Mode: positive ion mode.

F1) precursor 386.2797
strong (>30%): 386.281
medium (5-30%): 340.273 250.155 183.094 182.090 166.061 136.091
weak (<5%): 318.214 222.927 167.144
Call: Precursor loses CH2O2 to 340.273. It comes off at 261 s.

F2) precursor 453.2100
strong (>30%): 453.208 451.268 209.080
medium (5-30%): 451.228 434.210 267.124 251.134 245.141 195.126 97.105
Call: Best ion formula, uncertain: C21H34NaO9+. Another ion of the same compound would help confirm this. It comes off at 244 s.

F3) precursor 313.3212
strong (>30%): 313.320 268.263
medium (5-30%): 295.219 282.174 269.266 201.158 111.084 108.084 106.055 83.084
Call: Best ion formula, uncertain: C19H41N2O+. This scan alone may not settle the call. It comes off at 316 s.

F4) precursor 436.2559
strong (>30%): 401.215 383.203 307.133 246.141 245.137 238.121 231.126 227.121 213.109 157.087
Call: Composition C20H38NO9+; not identified further. This scan alone may not settle the call. It comes off at 246 s.

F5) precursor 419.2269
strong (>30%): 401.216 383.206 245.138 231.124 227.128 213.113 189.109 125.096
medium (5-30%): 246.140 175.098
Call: Precursor loses H2O to 401.216, 2 H2O to 383.206. Tentative formulas, best first: C19H32N4NaO5+ (90% of fragment height). It comes off at 244 s.

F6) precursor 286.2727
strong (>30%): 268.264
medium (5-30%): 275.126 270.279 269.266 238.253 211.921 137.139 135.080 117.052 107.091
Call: Composition C17H36NO2+; not identified further. Much of the strong signal is not assigned to this ion. It comes off at 308 s.

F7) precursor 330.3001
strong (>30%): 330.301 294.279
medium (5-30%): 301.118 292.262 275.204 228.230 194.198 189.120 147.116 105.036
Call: Best ion formula, uncertain: C19H40NO3+. Much of the strong signal is not assigned to this ion. It comes off at 301 s.

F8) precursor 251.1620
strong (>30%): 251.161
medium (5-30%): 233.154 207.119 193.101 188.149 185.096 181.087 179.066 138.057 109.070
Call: Best ion formula, uncertain: C15H23O3+. This scan alone may not settle the call. It comes off at 235 s.

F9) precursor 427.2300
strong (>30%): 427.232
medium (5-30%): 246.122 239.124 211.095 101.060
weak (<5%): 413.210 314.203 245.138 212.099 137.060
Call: Composition C20H36NaO8+; not identified further. Another ion of the same compound would help confirm this. It comes off at 248 s.

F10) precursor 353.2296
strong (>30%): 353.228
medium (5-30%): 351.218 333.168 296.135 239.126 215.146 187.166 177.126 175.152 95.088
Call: No annotation. It comes off at 251 s.

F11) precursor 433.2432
strong (>30%): 415.235 [C21H35O8+] 397.218 [C21H33O7+] 245.137 [C12H21O5+] 227.128 [C12H19O4+] 217.142 [C11H21O4+] 189.112 [C9H17O4+] 125.096 [C8H13O+]
medium (5-30%): 416.239 235.092 118.051
Call: Best ion formula, uncertain: C21H37O9+. It comes off at 258 s.

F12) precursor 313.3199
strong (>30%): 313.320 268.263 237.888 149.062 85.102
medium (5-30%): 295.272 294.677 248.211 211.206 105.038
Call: Composition C19H41N2O+; not identified further. This scan alone may not settle the call. Much of the strong signal is not assigned to this ion. It comes off at 321 s.

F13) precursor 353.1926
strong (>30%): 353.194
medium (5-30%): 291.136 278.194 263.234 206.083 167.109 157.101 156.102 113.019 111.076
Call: Best ion formula, uncertain: C17H30NaO6+. The call may need more than this one scan. It comes off at 283 s.

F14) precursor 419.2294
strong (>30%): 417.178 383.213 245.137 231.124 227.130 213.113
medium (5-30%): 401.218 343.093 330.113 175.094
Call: Composition C20H35O9+; not identified further. This scan alone may not settle the call. It comes off at 243 s.

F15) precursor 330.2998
strong (>30%): 330.300 [C19H40NO3+ precursor] 312.288 [C19H38NO2+] 295.281 294.278 [C19H36NO+]
medium (5-30%): 313.293 295.227 293.273 275.255 [C16H35O3+] 264.268 [C18H34N+] 135.117 [C10H15+]
Call: Best ion formula, uncertain: C19H40NO3+. (p = 0.88). It comes off at 304 s.

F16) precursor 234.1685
strong (>30%): 217.143 [C11H21O4+]
medium (5-30%): 227.061 218.177 217.107 199.134 [C11H19O3+] 189.126 171.135 153.086 146.103 85.066 [C5H9O+]
Call: Best ion formula, uncertain: C11H24NO4+. (p = 0.68). It comes off at 258 s.

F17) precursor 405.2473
strong (>30%): 387.238 [C20H35O7+] 245.139 [C12H21O5+] 217.143 [C11H21O4+] 189.114 [C9H17O4+]
medium (5-30%): 388.243 369.230 [C20H33O6+] 246.137 227.127 [C12H19O4+] 125.097 [C8H13O+] 97.100 [C7H13+]
Call: Best ion formula, uncertain: C20H37O8+. It comes off at 248 s.

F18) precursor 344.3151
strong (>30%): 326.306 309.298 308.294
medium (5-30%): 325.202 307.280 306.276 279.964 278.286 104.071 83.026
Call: Best ion formula, uncertain: C20H42NO3+. It comes off at 322 s.

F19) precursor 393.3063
strong (>30%): 393.309 [C21H42N2NaO3+ precursor] 335.305 290.242 [C17H33NNaO+]
medium (5-30%): 336.315 268.256 211.224 166.074 139.110 [C7H16NaO+] 113.062 110.072
Call: Tentatively Myristamidopropyl betaine, CCCCCCCCCCCCCC(=O)NCCC[N+](C)(C)CC(=O)[O-] or a related isomer (C21H42N2O3, [M+Na]+). Class: Carboxylic acids and derivatives. This scan alone may not settle the call. (p = 0.67). It comes off at 314 s.
Candidates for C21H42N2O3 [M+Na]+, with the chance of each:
  Myristamidopropyl betaine, CCCCCCCCCCCCCC(=O)NCCC[N+](C)(C)CC(=O)[O-]: 0.67
  not listed: 0.33

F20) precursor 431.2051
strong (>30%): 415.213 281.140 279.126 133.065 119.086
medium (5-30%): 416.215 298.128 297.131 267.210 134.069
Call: Best ion formula, uncertain: C24H31O7+. It comes off at 310 s.

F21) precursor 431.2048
strong (>30%): 297.132 [C15H21O6+] 133.065 [C9H9O+]
medium (5-30%): 393.227 306.164 190.126 134.858 134.069 129.055 [C6H9O3+] 121.105 105.067
Call: Likely formula C24H30O7 ([M+H]+, ion C24H31O7+). This scan alone may not settle the call. (p = 0.90). It comes off at 297 s.

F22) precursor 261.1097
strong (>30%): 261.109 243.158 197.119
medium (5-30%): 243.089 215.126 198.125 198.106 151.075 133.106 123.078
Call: Best ion formula, uncertain: C13H18NaO4+. Another ion of the same compound would help confirm this. It comes off at 244 s.

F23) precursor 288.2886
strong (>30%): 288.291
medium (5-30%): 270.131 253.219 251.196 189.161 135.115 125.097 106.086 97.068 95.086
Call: Best ion formula, uncertain: C17H38NO2+. This scan alone may not settle the call. It comes off at 291 s.

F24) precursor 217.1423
strong (>30%): 217.144 [C11H21O4+ precursor]
medium (5-30%): 199.134 [C11H19O3+] 189.112 [C9H17O4+] 171.138 [C10H19O2+] 153.092 [C9H13O2+] 135.080 [C9H11O+] 125.098 107.099 97.102 [C7H13+] 93.070 [C7H9+]
Call: Composition C11H21O4+; not identified further. (p = 0.98). It comes off at 255 s.

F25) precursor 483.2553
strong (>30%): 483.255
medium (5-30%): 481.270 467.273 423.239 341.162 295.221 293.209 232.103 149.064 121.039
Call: Best ion formula, uncertain: C23H40NaO9+. Another ion of the same compound would help confirm this. It comes off at 313 s.

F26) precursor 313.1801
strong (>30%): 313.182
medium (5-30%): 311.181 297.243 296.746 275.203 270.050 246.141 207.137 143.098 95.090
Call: Best ion formula, uncertain: C18H26NaO3+. Another ion of the same compound would help confirm this. It comes off at 284 s.

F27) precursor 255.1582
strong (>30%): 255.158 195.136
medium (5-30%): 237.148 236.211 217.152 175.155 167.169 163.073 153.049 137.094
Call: Best ion formula, uncertain: C14H23O4+. This scan alone may not settle the call. It comes off at 269 s.

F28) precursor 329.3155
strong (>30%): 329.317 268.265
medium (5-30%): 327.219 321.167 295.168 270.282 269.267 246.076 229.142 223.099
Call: Best ion formula, uncertain: C19H41N2O2+. This scan alone may not settle the call. Much of the strong signal is not assigned to this ion. It comes off at 319 s.

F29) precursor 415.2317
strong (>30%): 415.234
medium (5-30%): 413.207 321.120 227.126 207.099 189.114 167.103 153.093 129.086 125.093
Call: Composition C21H35O8+; not identified further. Another ion of the same compound would help confirm this. It comes off at 257 s.

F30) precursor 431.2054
strong (>30%): 297.135 [C15H21O6+] 133.065 [C9H9O+]
medium (5-30%): 299.141 298.135 297.182 [C20H25O2+] 279.123 [C15H19O5+] 134.066 129.053 [C6H9O3+] 111.043 [C6H7O2+] 81.034 [C5H5O+]
Call: Likely formula C24H30O7 ([M+H]+, ion C24H31O7+). Class: Benzene and substituted derivatives. (p = 0.84). It comes off at 296 s.

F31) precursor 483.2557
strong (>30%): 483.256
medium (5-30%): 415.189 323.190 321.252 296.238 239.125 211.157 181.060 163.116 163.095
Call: Composition C23H40NaO9+; not identified further. Another ion of the same compound would help confirm this. It comes off at 309 s.

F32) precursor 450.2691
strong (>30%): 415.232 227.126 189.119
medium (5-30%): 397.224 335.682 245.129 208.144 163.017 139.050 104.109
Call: Composition C21H40NO9+; not identified further. This scan alone may not settle the call. It comes off at 261 s.

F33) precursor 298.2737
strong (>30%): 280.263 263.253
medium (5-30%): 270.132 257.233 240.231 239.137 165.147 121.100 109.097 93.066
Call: Composition C18H36NO2+; not identified further. Much of the strong signal is not assigned to this ion. It comes off at 304 s.

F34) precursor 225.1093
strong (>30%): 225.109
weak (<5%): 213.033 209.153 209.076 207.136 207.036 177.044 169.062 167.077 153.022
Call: Best ion formula, uncertain: C10H18NaO4+. Another ion of the same compound would help confirm this. It comes off at 232 s.

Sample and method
Sample origin: Homo sapiens
Mass spectrometer: maXis
Study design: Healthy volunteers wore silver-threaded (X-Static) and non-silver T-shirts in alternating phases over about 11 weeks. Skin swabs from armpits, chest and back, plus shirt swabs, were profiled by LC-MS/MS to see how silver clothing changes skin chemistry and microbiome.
Sample metadata: material: skin swab, chest; method: reverse phase C18, positive ESI, Maxis Impact II; clinical group: healthy; time: Week 8
Data set: Lululemon clothes study
Tags: clothes, beauty
